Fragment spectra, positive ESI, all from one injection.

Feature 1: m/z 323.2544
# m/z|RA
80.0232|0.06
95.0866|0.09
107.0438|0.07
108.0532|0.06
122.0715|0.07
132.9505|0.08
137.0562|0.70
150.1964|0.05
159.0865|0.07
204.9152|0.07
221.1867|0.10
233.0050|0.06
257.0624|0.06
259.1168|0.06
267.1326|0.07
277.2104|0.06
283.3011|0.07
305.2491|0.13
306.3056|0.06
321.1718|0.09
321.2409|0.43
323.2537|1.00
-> Ion formula probably C18H36NaO3+. This ion alone may not settle the call. Eluted at 6.9 min.

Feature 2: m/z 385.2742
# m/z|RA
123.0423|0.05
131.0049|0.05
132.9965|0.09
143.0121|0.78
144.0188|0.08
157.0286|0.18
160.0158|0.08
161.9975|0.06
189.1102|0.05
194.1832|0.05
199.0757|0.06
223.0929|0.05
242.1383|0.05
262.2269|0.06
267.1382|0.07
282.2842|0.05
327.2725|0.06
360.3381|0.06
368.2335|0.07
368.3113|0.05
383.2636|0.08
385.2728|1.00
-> Ion formula probably C25H37O3+. Estimated probability 0.60. Eluted at 7.0 min.
Peak assignments: 199.0757 C13H11O2+; 385.2728 C25H37O3+ (precursor)

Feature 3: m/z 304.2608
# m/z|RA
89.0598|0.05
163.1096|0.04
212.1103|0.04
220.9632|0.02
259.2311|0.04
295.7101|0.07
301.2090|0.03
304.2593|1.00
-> Composition C18H35NNaO+; not identified further. This ion alone may not settle the call. Eluted at 7.1 min.

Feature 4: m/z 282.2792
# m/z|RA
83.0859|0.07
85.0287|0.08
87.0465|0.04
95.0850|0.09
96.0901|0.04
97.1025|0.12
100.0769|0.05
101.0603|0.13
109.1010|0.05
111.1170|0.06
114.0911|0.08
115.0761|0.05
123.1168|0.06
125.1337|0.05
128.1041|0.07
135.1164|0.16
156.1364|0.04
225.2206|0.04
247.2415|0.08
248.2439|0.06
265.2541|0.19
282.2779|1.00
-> Composition C18H36NO+; not identified further. Eluted at 7.1 min.

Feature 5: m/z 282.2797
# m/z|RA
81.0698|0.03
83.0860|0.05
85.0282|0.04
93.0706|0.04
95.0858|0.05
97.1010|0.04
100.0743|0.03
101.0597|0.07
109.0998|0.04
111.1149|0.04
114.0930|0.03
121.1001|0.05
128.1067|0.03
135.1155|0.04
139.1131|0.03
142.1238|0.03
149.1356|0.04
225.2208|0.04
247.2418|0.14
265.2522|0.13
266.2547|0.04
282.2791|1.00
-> Probably FA 18:1 amide, C18H35NO, as [M+H]+. Estimated probability 0.75. Eluted at 7.1 min.
Peak assignments: 81.0698 C6H9+; 83.0860 C6H11+; 93.0706 C7H9+; 95.0858 C7H11+; 97.1010 C7H13+; 121.1001 C9H13+; 128.1067 C7H14NO+; 225.2208 C15H29O+; 247.2418 C18H31+; 265.2522 C18H33O+; 282.2791 C18H36NO+ (precursor)

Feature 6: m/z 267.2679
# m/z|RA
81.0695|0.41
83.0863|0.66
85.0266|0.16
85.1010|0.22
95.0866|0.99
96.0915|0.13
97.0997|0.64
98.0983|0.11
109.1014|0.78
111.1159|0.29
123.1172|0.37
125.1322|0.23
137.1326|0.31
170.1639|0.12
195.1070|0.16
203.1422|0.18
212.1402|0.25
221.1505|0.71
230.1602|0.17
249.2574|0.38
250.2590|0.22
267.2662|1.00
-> Composition C18H35O+; not identified further. Eluted at 6.7 min.

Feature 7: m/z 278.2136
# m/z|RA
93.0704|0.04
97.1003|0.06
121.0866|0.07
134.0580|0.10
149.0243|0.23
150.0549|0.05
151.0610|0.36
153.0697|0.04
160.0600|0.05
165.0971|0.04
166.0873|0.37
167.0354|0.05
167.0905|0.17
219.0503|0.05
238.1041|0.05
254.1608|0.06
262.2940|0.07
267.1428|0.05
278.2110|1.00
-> Low-mass fragments fit 93.0704 C7H9+. Eluted at 7.1 min.

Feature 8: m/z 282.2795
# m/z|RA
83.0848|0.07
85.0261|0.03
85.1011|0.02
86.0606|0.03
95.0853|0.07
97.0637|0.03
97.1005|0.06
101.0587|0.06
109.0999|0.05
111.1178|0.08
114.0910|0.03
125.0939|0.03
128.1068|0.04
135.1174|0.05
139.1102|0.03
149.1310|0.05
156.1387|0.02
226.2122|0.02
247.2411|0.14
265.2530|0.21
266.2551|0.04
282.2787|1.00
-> Tentatively the lipid FA 18:1 amide (C18H35NO, [M+H]+). Estimated probability 0.57. Eluted at 7.1 min.
Peak assignments: 83.0848 C6H11+; 85.1011 C6H13+; 86.0606 C4H8NO+; 95.0853 C7H11+; 97.0637 C6H9O+; 97.1005 C7H13+; 114.0910 C6H12NO+; 128.1068 C7H14NO+; 135.1174 C10H15+; 156.1387 C9H18NO+; 247.2411 C18H31+; 265.2530 C18H33O+; 282.2787 C18H36NO+ (precursor)

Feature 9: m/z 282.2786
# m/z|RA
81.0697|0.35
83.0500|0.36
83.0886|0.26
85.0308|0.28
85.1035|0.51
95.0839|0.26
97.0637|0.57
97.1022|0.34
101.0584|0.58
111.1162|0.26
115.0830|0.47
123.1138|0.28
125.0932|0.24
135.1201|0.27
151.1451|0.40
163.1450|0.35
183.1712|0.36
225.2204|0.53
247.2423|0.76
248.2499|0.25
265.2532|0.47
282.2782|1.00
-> Composition C18H36NO+; not identified further. Eluted at 6.9 min.

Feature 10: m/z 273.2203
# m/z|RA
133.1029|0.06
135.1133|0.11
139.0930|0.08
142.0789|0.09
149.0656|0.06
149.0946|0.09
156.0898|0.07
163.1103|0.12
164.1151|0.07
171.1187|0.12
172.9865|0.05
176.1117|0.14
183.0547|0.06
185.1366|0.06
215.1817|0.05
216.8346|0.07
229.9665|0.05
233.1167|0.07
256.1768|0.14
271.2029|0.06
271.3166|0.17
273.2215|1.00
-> Composition C19H29O+; not identified further. May be an in-source fragment. Eluted at 6.8 min.

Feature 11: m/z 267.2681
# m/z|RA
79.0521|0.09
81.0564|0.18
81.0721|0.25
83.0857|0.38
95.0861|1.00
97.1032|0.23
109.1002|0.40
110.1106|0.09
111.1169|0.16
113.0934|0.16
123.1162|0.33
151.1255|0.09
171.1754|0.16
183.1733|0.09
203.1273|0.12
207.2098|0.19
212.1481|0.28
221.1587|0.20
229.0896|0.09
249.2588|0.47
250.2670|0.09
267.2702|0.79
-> Tentative formulas, best first: C18H35O+, score 0.92. Under C18H35O+: peaks explained: 207.2098 C15H27+, 183.1733 C12H23O+, 123.1162 C9H15+, 111.1169 C8H15+, 109.1002 C8H13+, 95.0861 C7H11+, 83.0857 C6H11+. Eluted at 6.8 min.

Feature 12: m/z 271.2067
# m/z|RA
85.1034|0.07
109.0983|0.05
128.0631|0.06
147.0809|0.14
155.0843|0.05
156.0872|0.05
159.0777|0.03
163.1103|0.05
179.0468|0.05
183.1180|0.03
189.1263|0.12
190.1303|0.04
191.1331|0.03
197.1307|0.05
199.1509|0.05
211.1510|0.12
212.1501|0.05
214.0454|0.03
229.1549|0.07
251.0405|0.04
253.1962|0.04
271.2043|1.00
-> Ion formula probably C19H27O+. A better scan would help confirm this. Eluted at 6.9 min.

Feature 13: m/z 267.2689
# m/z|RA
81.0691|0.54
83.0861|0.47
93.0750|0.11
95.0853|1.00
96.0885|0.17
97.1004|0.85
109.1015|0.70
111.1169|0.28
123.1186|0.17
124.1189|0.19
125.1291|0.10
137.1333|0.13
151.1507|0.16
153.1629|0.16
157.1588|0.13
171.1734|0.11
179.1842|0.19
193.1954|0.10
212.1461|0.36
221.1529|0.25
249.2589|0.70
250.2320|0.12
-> Losses from the precursor: H2O to 249.2589. Low-mass fragments fit 157.1588 C10H21O+, 153.1629 C11H21+, 111.1169 C8H15+, 109.1015 C8H13+, 97.1004 C7H13+, 95.0853 C7H11+, 83.0861 C6H11+, 81.0691 C6H9+. Eluted at 7.0 min.

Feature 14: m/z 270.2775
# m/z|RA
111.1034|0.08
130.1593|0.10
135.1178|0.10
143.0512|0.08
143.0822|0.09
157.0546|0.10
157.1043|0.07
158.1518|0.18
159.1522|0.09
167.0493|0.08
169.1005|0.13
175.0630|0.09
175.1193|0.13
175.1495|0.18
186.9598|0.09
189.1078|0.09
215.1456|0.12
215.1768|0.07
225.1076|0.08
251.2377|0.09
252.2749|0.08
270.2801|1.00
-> Ion formula probably C17H36NO+. A better scan would help confirm this. Eluted at 7.2 min.

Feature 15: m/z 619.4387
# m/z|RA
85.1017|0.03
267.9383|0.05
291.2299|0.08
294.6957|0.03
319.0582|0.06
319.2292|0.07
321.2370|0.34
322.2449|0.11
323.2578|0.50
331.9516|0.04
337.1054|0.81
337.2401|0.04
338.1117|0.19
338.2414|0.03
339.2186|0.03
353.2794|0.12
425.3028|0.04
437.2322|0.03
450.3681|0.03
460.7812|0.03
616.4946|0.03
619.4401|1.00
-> Ion formula probably C31H64NaO10+. This ion alone may not settle the call. Eluted at 6.7 min.

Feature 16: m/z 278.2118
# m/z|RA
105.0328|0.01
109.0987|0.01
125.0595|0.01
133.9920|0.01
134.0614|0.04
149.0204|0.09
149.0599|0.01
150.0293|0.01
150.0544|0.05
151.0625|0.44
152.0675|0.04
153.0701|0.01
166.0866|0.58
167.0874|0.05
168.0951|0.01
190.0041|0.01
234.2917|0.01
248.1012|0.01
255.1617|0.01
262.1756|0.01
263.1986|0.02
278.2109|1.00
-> Likely 2-Ethylhexyl 4-(dimethylamino)benzoate, CCCCC(CC)COC(=O)c1ccc(N(C)C)cc1 (C17H27NO2, [M+H]+). Class: Benzene and substituted derivatives. Estimated probability 0.80. Eluted at 7.1 min.
Candidates for C17H27NO2 [M+H]+, with the chance of each: 0.80 2-Ethylhexyl 4-(dimethylamino)benzoate, CCCCC(CC)COC(=O)c1ccc(N(C)C)cc1; 0.08 octyl 4-(dimethylamino)benzoate, CCCCCCCCOC(=O)c1ccc(N(C)C)cc1; 0.12 something else
Peak assignments: 150.0544 C8H8NO2+; 151.0625 C8H9NO2+•; 166.0866 C9H12NO2+ (*OC(=O)c1ccc(N(C)C)cc1); 278.2109 C17H28NO2+ (precursor)

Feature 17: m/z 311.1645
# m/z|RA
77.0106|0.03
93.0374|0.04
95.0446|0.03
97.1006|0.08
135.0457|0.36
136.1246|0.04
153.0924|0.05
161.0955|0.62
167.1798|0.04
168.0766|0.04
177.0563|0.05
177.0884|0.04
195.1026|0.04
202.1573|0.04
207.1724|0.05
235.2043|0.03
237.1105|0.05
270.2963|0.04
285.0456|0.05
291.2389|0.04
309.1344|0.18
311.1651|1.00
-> Tentatively Avobenzone, COc1ccc(C(=O)CC(=O)c2ccc(C(C)(C)C)cc2)cc1 (C20H22O3, [M+H]+). Estimated probability 0.61. Eluted at 7.1 min.
Candidates for C20H22O3 [M+H]+, with the chance of each: 0.61 Avobenzone, COc1ccc(C(=O)CC(=O)c2ccc(C(C)(C)C)cc2)cc1; 0.39 something else
Peak assignments: 97.1006 C7H13+; 161.0955 C11H13O+; 311.1651 C20H23O3+ (precursor)

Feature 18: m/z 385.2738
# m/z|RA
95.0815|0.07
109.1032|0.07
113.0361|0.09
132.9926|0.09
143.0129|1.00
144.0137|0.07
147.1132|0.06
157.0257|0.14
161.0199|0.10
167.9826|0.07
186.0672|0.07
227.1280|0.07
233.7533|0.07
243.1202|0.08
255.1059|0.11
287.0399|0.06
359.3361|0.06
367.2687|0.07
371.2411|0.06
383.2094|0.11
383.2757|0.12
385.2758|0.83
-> Ion formula probably C25H37O3+. Estimated probability 0.63. Eluted at 7.1 min.

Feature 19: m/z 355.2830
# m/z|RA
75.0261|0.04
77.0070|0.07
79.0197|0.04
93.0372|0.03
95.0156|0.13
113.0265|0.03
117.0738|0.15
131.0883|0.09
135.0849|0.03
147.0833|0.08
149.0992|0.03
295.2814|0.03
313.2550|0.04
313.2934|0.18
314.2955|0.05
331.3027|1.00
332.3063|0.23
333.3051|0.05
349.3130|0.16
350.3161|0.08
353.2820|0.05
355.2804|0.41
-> Ion formula probably C21H39O4+. A better scan would help confirm this. Much of the strong signal is not assigned to this ion. Eluted at 6.7 min.

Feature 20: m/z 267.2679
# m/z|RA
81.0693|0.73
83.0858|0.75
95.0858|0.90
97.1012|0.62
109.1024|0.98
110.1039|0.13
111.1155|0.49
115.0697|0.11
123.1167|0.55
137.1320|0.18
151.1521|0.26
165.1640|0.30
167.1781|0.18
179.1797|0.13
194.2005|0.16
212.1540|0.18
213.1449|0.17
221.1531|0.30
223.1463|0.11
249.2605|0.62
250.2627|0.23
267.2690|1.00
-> Composition C18H35O+; not identified further. A better scan would help confirm this. Estimated probability 0.98. Eluted at 7.0 min.
Peak assignments: 81.0693 C6H9+; 83.0858 C6H11+; 95.0858 C7H11+; 97.1012 C7H13+; 123.1167 C9H15+; 137.1320 C10H17+; 165.1640 C12H21+; 179.1797 C13H23+; 267.2690 C18H35O+ (precursor)

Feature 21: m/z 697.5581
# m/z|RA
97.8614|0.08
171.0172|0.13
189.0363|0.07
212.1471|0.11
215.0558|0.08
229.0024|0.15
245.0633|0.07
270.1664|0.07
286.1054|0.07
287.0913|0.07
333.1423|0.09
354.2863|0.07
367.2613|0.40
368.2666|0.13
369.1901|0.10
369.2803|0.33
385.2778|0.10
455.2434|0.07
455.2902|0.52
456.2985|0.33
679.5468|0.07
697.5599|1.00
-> Losses from the precursor: H2O to 679.5468. Eluted at 7.1 min.

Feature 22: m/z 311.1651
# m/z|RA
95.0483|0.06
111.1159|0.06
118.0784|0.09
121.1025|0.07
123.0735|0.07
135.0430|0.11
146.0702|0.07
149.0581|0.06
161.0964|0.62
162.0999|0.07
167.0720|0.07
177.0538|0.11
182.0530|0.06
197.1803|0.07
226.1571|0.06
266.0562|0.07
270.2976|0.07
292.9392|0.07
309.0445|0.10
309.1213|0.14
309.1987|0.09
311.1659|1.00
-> Tentatively Avobenzone, COc1ccc(C(=O)CC(=O)c2ccc(C(C)(C)C)cc2)cc1 (C20H22O3, [M+H]+). Eluted at 7.1 min.

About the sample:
Mass spectrometer: maXis
Run type: blank
Dataset: Danone fermentation study
